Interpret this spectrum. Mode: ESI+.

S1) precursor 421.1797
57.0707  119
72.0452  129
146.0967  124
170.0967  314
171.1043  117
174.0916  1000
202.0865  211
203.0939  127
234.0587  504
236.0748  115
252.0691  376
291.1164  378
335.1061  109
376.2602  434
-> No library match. Formula: undetermined. Small ions: 146.0967 C10H12N+, 72.0452 C3H6NO+, 57.0707 C4H9+. tR 1641 s.

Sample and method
Source given for the study: environmental samples
Sample metadata: method: amino acid targeted analysis; material: fracking fluid
Project: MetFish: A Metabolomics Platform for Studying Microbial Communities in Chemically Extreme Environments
